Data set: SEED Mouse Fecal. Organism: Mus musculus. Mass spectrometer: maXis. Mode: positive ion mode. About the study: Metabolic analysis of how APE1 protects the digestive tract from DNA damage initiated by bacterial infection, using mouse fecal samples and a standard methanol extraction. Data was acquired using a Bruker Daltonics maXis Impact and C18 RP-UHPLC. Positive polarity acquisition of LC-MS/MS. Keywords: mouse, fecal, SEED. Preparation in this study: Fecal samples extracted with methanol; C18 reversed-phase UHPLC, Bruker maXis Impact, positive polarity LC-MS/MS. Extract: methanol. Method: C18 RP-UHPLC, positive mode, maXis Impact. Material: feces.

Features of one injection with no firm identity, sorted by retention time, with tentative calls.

{"id": "S1", "precursor_mz": 366.2028, "retention_time_s": 206, "ms2": {"84.0800": 37, "86.0972": 38, "87.0554": 32, "103.0541": 38, "105.0696": 35, "110.0710": [58, "C5H8N3+"], "120.0808": [999, "C8H10N+"], "121.0842": 125, "129.1020": 23, "130.0644": 30, "132.1013": 24, "136.0753": [44, "C8H10NO+"], "144.0807": [195, "C10H10N+"], "145.0822": 29, "146.0966": 28, "158.0814": 34, "162.0909": [307, "C10H12NO+"], "163.0947": 41, "207.1126": [771, "C11H15N2O2+"], "208.1138": 70, "279.1722": 30, "364.2097": 58}}
ID: Ion C18H28N3O5+, likely [M+H]+ of C18H27N3O5; structure open.
Possible structures for C18H27N3O5 [M+H]+ (probability): Ser-Phe-Leu, CC(C)CC(NC(=O)C(Cc1ccccc1)NC(=O)C(N)CO)C(=O)O: 23%; Ser-Phe-Ile, CCC(C)C(NC(=O)C(Cc1ccccc1)NC(=O)C(N)CO)C(=O)O: 15%; something else: 62%

{"id": "S2", "precursor_mz": 639.3240, "retention_time_s": 206, "ms2": {"116.0703": [290, "C5H10NO2+"], "120.0802": [197, "C8H10N+"], "218.1037": 94, "251.1396": [126, "C13H19N2O3+"], "263.1390": [999, "C14H19N2O3+"], "264.1410": 150, "265.1550": [411, "C14H21N2O3+"], "279.1347": [226, "C14H19N2O4+"], "281.1491": [102, "C14H21N2O4+"], "293.1501": [295, "C15H21N2O4+"], "295.1649": [605, "C15H23N2O4+"], "296.1672": 105, "313.1765": [361, "C15H25N2O5+"], "323.1596": [443, "C16H23N2O5+"], "331.1865": [225, "C15H27N2O6+"], "341.1693": [227, "C16H25N2O6+"], "359.1809": [161, "C16H27N2O7+"], "440.2176": [281, "C26H32O6+•"], "470.2277": 244, "506.2495": [107, "C25H36N3O8+"], "555.2810": 125, "621.3155": [96, "C30H45N4O10+"]}}
ID: Ion formula probably C30H47N4O11+.
Possible structures for C30H46N4O11 [M+H]+ (probability): CC(C)CC(NC(=O)C(NCC(=O)C(O)C(O)C(O)CO)C(C)O)C(=O)NC(Cc1ccccc1)C(=O)N1CCCC1C(=O)O (in silico): 14%; something else: 86%

{"id": "S3", "precursor_mz": 439.1873, "retention_time_s": 208, "ms2": {"72.0809": [82, "C4H10N+"], "86.0973": [101, "C5H12N+"], "110.0701": 82, "120.0804": [999, "C8H10N+"], "121.0840": 83, "130.0861": [81, "C6H12NO2+"], "147.0441": [284, "C9H7O2+"], "201.0551": [491, "C12H9O3+"], "202.0570": 78, "204.1017": [197, "C12H14NO2+"], "215.1393": [102, "C10H19N2O3+"], "229.1543": 136, "256.0609": [247, "C14H10NO4+"], "279.1690": 132, "291.0658": [177, "C18H11O4+"], "292.2024": 106, "296.1030": 79, "323.0914": [647, "C19H15O5+"], "324.0953": 137, "394.1630": [77, "C23H24NO5+"], "422.1579": [192, "C24H24NO6+"], "439.1867": [115, "precursor"]}}
ID: Ion formula probably C24H27N2O6+. A better scan would help confirm this.

{"id": "S4", "precursor_mz": 350.2077, "retention_time_s": 208, "ms2": {"86.0971": [48, "C5H12N+"], "105.0697": 31, "110.0711": [59, "C5H8N3+"], "120.0805": [999, "C8H10N+"], "121.0813": 85, "130.0654": [185, "C9H8N+"], "130.0853": 35, "133.1003": 35, "135.0833": 26, "146.0601": [74, "C9H8NO+"], "149.0715": 39, "159.0965": 26, "161.1074": [51, "C10H13N2+"], "169.0992": 32, "188.0695": [87, "C11H10NO2+"], "189.0682": 31, "191.1172": [108, "C11H15N2O+"], "205.0989": 33, "205.1344": 39, "279.1696": 31, "289.1921": [43, "C17H25N2O2+"], "334.2145": 30}}
ID: Tentatively Ala-Phe-Leu, CC(C)CC(NC(=O)C(Cc1ccccc1)NC(=O)C(C)N)C(=O)O or a related isomer (C18H27N3O4, [M+H]+).

{"id": "S5", "precursor_mz": 452.2401, "retention_time_s": 209, "ms2": {"72.0806": 25, "84.0816": [58, "C5H10N+"], "86.0967": [181, "C5H12N+"], "100.0756": [334, "C5H10NO+"], "110.0711": [51, "C5H8N3+"], "120.0809": [146, "C8H10N+"], "129.1026": 35, "136.0755": [53, "C8H10NO+"], "146.0807": [999, "C6H12NO3+"], "147.0845": 59, "147.1166": 23, "156.0665": 70, "166.0867": [48, "C9H12NO2+"], "173.0919": 39, "175.1199": 23, "187.1437": [42, "C9H19N2O2+"], "200.1399": [56, "C9H18N3O2+"], "206.1160": 39, "213.1583": [85, "C11H21N2O2+"], "229.1546": [81, "C11H21N2O3+"], "241.1537": [56, "C12H21N2O3+"], "259.1644": [180, "C12H23N2O4+"]}}
ID: Ion C22H34N3O7+, likely [M+H]+ of C22H33N3O7; structure open. Likely class: Carboxylic acids and derivatives.

{"id": "S6", "precursor_mz": 470.2978, "retention_time_s": 210, "ms2": {"70.0654": [258, "C4H8N+"], "72.0809": [284, "C4H10N+"], "86.0964": [935, "C5H12N+"], "110.0695": 292, "120.0811": [999, "C8H10N+"], "129.1028": [435, "C6H13N2O+"], "143.1176": [259, "C7H15N2O+"], "147.0449": [267, "C9H7O2+"], "159.0912": [499, "C10H11N2+"], "169.1332": [492, "C9H17N2O+"], "173.1288": [266, "C8H17N2O2+"], "177.0535": 829, "185.1638": [260, "C10H21N2O+"], "197.1279": [907, "C10H17N2O2+"], "206.1176": [285, "C12H16NO2+"], "214.1553": [372, "C10H20N3O2+"], "215.1401": 340, "229.1543": [495, "C11H21N2O3+"], "242.1510": 451, "243.1345": [378, "C11H19N2O4+"], "255.0999": 287, "309.0865": 284}}
ID: Ion C22H40N5O6+, likely [M+H]+ of C22H39N5O6; structure open. A better scan would help confirm this.

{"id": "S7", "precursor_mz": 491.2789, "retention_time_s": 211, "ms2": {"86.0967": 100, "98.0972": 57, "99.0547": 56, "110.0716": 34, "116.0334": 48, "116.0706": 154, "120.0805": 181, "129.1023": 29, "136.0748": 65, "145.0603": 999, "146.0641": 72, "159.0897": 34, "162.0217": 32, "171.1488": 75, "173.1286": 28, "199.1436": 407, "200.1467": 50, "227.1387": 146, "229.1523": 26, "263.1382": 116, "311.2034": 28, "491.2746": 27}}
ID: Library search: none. Tentative formulas, best first: C23H43N2O7S+ (score 0.08, explains 100%). Fragments with one fitting formula: 145.0603 C5H9N2O3+, 120.0805 C8H10N+, 116.0706 C5H10NO2+, 99.0547 C4H7N2O+, 98.0972 C6H12N+, 86.0967 C5H12N+. Commonly read as 120.0805 (phenylalanine immonium), though other structures fit.

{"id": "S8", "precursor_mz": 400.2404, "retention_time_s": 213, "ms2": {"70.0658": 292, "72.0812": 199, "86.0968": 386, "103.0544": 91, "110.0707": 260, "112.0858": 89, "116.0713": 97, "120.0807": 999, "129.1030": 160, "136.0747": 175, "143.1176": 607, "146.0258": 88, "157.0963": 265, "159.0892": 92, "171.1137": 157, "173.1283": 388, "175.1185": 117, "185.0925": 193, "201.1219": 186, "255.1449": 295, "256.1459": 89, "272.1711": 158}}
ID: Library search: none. Formula: undetermined. Fragments with one fitting formula: 129.1030 C6H13N2O+, 120.0807 C8H10N+, 116.0713 C5H10NO2+, 110.0707 C5H8N3+, 103.0544 C8H7+, 86.0968 C5H12N+, 72.0812 C4H10N+, 70.0658 C4H8N+. Commonly read as 120.0807 (phenylalanine immonium), 110.0707 (histidine immonium), 86.0968 (leucine or isoleucine immonium), though other structures fit.
